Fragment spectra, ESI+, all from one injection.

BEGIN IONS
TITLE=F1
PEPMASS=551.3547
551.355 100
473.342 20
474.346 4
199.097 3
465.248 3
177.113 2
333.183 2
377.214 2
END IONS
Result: Best ion formula, uncertain: C29H52NaO8+. Observed at 8.2 min.

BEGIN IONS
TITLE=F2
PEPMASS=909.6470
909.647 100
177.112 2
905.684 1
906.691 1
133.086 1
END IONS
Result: Ion C46H94NaO15+, likely [M+Na]+ of C46H94O15; structure open. This ion alone may not settle the call. Observed at 11.0 min.
Assigned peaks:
- 133.086 C6H13O3+
- 177.112 C8H17O4+
- 909.647 precursor

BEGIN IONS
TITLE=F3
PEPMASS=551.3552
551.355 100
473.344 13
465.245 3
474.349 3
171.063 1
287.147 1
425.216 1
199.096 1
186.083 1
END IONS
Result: Best ion formula, uncertain: C29H52NaO8+. Observed at 8.3 min.

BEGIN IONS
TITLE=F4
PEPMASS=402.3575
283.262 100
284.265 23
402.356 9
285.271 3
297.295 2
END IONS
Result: Likely 2-hexadecanoyloxyethyl-bis(2-hydroxyethyl)-methylazanium, CCCCCCCCCCCCCCCC(=O)OCC[N+](C)(CCO)CCO or a close isomer (C23H48NO4, [M]+). Observed at 7.7 min.
Assigned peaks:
- 283.262 C18H35O2+
- 402.356 precursor
Candidates, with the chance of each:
- 2-hexadecanoyloxyethyl-bis(2-hydroxyethyl)-methylazanium, CCCCCCCCCCCCCCCC(=O)OCC[N+](C)(CCO)CCO as [M]+ 70%
- 2-[2-[2-(methylamino)ethoxy]ethoxy]ethyl hexadecanoate, CCCCCCCCCCCCCCCC(=O)OCCOCCOCCNC as [M+H]+ 3%
- something else 27%

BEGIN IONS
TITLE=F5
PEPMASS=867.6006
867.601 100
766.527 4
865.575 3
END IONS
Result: Tentatively CCCCCCCCCCCCCCCOCCOCCOCCOCCOCCOCCOCCOCCOCCOCCOCCOCCOCCOCCO or a related isomer (C43H88O15, [M+Na]+). A better scan would help confirm this. Observed at 9.7 min.
Candidates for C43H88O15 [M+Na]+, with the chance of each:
- CCCCCCCCCCCCCCCOCCOCCOCCOCCOCCOCCOCCOCCOCCOCCOCCOCCOCCOCCO 52%
- something else 48%

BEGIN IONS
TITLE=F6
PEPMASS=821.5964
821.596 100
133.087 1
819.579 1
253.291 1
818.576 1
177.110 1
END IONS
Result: Tentatively CCCCCCCCCCCCCCCCCCOCCOCCOCCOCCOCCOCCOCCOCCOCCOCCOCCOCCO or a related isomer (C42H86O13, [M+Na]+). This ion alone may not settle the call. Observed at 11.1 min.
Assigned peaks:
- 133.087 C6H13O3+
- 177.110 C8H17O4+
- 253.291 C18H37+
- 821.596 precursor

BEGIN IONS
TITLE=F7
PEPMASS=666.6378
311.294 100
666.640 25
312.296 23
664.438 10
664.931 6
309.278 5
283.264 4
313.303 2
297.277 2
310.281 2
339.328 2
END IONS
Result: Best ion formula, uncertain: C42H84NO4+. Observed at 10.8 min.
Assigned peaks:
- 283.264 C18H35O2+
- 309.278 C20H37O2+
- 311.294 C20H39O2+
- 666.640 precursor
Candidates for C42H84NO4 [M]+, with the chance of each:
- dimethylbis[2-(octadecanoyloxy)ethyl]azanium, CCCCCCCCCCCCCCCCCC(=O)OCC[N+](C)(C)CCOC(=O)CCCCCCCCCCCCCCCCC 30%
- something else 70%

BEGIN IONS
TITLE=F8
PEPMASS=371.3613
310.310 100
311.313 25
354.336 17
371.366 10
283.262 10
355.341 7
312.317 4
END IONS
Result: Ion C22H47N2O2+, likely [M+H]+ of C22H46N2O2; structure open. Observed at 7.8 min.
Assigned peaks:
- 283.262 C18H35O2+ (loss of C4H12N2)
- 310.310 C20H40NO+ (loss of C2H7NO)
- 354.336 C22H44NO2+ (loss of NH3)
- 371.366 precursor
Candidates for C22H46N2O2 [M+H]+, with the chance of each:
- N-[2-(2-hydroxyethylamino)ethyl]octadecanamide, CCCCCCCCCCCCCCCCCC(=O)NCCNCCO 30%
- N-(2-aminoethyl)-N-(2-hydroxyethyl)octadecanamide, CCCCCCCCCCCCCCCCCC(=O)N(CCN)CCO 3%
- something else 67%

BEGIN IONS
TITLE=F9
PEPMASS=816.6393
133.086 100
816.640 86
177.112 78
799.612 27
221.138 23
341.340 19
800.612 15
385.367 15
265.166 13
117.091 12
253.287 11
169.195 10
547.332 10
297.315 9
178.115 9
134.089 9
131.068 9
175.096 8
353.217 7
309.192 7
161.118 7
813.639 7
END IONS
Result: Tentatively CCCCCCCCCCCCCCCCCCOCCOCCOCCOCCOCCOCCOCCOCCOCCOCCOCCOCCO or a related isomer (C42H86O13, [M+NH4]+). Observed at 11.1 min.
Assigned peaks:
- 117.091 C6H13O2+
- 133.086 C6H13O3+
- 161.118 C8H17O3+
- 169.195 C12H25+
- 175.096 C8H15O4+
- 177.112 C8H17O4+
- 221.138 C10H21O5+
- 253.287 C18H37+
- 265.166 C12H25O6+
- 297.315 C20H41O+
- 309.192 C14H29O7+
- 341.340 C22H45O2+
- 353.217 C16H33O8+
- 385.367 C24H49O3+
- 547.332 C24H51O13+
- 799.612 C42H87O13+ (loss of NH3)
- 800.612 C41H86NO13+ (loss of CH4)
- 816.640 precursor
Candidates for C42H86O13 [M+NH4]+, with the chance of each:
- CCCCCCCCCCCCCCCCCCOCCOCCOCCOCCOCCOCCOCCOCCOCCOCCOCCOCCO 40%
- CC(CCC(COCCOCCOCCOCCOCCOCCOCCOCCOCCOCCOCCOCCO)C(C)CC(C)(C)C)CC(C)(C)C 3%
- something else 57%

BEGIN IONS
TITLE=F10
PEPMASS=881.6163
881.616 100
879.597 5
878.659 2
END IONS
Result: Best ion formula, uncertain: C44H90NaO15+. This ion alone may not settle the call. Observed at 10.2 min.

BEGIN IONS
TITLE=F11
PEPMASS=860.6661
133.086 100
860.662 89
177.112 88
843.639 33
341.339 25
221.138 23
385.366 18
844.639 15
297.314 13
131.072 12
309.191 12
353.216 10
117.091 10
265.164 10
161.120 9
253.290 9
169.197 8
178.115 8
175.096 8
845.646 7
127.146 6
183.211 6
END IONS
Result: Ion C44H94NO14+, likely [M+NH4]+ of C44H90O14; structure open. Observed at 11.1 min.
Assigned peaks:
- 117.091 C6H13O2+
- 127.146 C9H19+
- 133.086 C6H13O3+
- 169.197 C12H25+
- 175.096 C8H15O4+
- 177.112 C8H17O4+
- 183.211 C13H27+
- 221.138 C10H21O5+
- 253.290 C18H37+
- 265.164 C12H25O6+
- 297.314 C20H41O+
- 309.191 C14H29O7+
- 341.339 C22H45O2+
- 353.216 C16H33O8+
- 385.366 C24H49O3+
- 843.639 C44H91O14+ (loss of NH3)
- 844.639 C43H90NO14+ (loss of CH4)
- 860.662 precursor
Candidates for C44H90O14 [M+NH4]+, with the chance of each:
- CCCCCCCCCCCCCCCCCCOCCOCCOCCOCCOCCOCCOCCOCCOCCOCCOCCOCCOCCO 33%
- something else 67%

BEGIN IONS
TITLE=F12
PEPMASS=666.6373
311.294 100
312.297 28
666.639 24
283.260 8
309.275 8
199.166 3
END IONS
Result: Best ion formula, uncertain: C42H84NO4+. Observed at 10.1 min.
Assigned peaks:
- 283.260 C18H35O2+
- 311.294 C20H39O2+
- 666.639 precursor
Candidates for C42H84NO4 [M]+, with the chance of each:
- dimethylbis[2-(octadecanoyloxy)ethyl]azanium, CCCCCCCCCCCCCCCCCC(=O)OCC[N+](C)(C)CCOC(=O)CCCCCCCCCCCCCCCCC 30%
- something else 70%

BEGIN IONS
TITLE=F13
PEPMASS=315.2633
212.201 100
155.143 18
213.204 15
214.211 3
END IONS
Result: Tentatively 2-[3-(decanoylamino)propyl-dimethylazaniumyl]acetate, CCCCCCCCCC(=O)NCCC[N+](C)(C)CC(=O)[O-] (C17H34N2O3, [M+H]+). Observed at 5.1 min.
Assigned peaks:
- 155.143 C10H19O+
- 212.201 C13H26NO+
Candidates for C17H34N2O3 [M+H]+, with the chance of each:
- 2-[3-(decanoylamino)propyl-dimethylazaniumyl]acetate, CCCCCCCCCC(=O)NCCC[N+](C)(C)CC(=O)[O-] 54%
- something else 46%

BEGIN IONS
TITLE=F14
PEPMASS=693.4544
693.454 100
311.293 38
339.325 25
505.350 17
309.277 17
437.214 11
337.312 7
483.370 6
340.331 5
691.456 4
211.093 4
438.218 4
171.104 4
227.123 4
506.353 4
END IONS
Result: Best ion formula, uncertain: C37H66NaO10+. Observed at 10.9 min.
Assigned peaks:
- 211.093 C9H16NaO4+
- 227.123 C10H20NaO4+
- 311.293 C20H39O2+
- 337.312 C22H41O2+
- 339.325 C22H43O2+
- 437.214 C21H34NaO8+
- 693.454 precursor

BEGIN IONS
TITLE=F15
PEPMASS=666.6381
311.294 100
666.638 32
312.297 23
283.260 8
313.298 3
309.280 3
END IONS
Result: Best ion formula, uncertain: C42H84NO4+. Observed at 10.1 min.
Assigned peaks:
- 283.260 C18H35O2+
- 311.294 C20H39O2+
- 666.638 precursor
Candidates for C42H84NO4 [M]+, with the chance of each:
- dimethylbis[2-(octadecanoyloxy)ethyl]azanium, CCCCCCCCCCCCCCCCCC(=O)OCC[N+](C)(C)CCOC(=O)CCCCCCCCCCCCCCCCC 30%
- something else 70%

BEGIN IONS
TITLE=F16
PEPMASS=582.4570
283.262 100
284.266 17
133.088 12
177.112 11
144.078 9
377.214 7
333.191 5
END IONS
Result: Likely CCCCCCCCCCCCCCCC(=O)OCCOCCOCCOCCOCCOCCOCCO or a close isomer (C30H60O9, [M+NH4]+). Class: Fatty Acyls. Observed at 9.9 min.
Assigned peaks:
- 177.112 C8H17O4+
- 283.262 C18H35O2+
Candidates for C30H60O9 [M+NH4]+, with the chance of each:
- CCCCCCCCCCCCCCCC(=O)OCCOCCOCCOCCOCCOCCOCCO 73%
- something else 27%

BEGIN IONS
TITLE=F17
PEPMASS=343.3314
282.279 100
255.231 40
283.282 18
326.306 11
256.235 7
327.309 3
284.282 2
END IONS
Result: Ion C20H43N2O2+, likely [M+H]+ of C20H42N2O2; structure open. Observed at 7.1 min.
Assigned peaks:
- 255.231 C16H31O2+ (loss of C4H12N2)
- 282.279 C18H36NO+ (loss of C2H7NO)
- 326.306 C20H40NO2+ (loss of NH3)
Candidates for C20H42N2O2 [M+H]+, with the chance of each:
- N-[2-(2-hydroxyethylamino)ethyl]hexadecanamide, CCCCCCCCCCCCCCCC(=O)NCCNCCO 30%
- CCCCCCCCCCCCCCCC(=O)N(CCN)CCO (in silico) 9%
- something else 61%

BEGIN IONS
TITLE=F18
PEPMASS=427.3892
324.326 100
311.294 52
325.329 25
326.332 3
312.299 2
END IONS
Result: Tentatively carboxymethyl-dimethyl-[3-(octadecanoylamino)propyl]azanium, CCCCCCCCCCCCCCCCCC(=O)NCCC[N+](C)(C)CC(=O)[O-] or a related isomer (C25H50N2O3, [M+H]+). Observed at 8.4 min.
Assigned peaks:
- 311.294 C20H39O2+
- 324.326 C21H42NO+
Candidates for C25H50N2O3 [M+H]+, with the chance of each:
- carboxymethyl-dimethyl-[3-(octadecanoylamino)propyl]azanium, CCCCCCCCCCCCCCCCCC(=O)NCCC[N+](C)(C)CC(=O)[O-] 53%
- something else 47%

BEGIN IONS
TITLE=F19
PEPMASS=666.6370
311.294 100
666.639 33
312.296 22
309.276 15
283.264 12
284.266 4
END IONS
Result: Best ion formula, uncertain: C42H84NO4+. Observed at 10.1 min.
Assigned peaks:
- 283.264 C18H35O2+
- 309.276 C20H37O2+
- 311.294 C20H39O2+
- 666.639 precursor
Candidates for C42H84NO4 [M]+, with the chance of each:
- dimethylbis[2-(octadecanoyloxy)ethyl]azanium, CCCCCCCCCCCCCCCCCC(=O)OCC[N+](C)(C)CCOC(=O)CCCCCCCCCCCCCCCCC 30%
- something else 70%

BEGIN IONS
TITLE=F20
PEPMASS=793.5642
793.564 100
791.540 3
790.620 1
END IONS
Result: Best ion formula, uncertain: C40H82NaO13+. This ion alone may not settle the call. Observed at 10.2 min.

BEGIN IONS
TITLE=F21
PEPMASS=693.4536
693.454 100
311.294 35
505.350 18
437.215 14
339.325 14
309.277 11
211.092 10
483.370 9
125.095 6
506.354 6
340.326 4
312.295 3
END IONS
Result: Best ion formula, uncertain: C37H66NaO10+. Observed at 10.8 min.
Assigned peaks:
- 211.092 C9H16NaO4+
- 311.294 C20H39O2+
- 339.325 C22H43O2+
- 437.215 C21H34NaO8+
- 693.454 precursor

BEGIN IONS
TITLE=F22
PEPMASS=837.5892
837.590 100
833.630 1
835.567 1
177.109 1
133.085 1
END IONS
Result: Best ion formula, uncertain: C42H86NaO14+. This ion alone may not settle the call. Observed at 10.2 min.

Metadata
Organism listed for the study: Homo sapiens
Instrument: maXis
Run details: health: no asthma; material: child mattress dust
Title: Mattress Dust
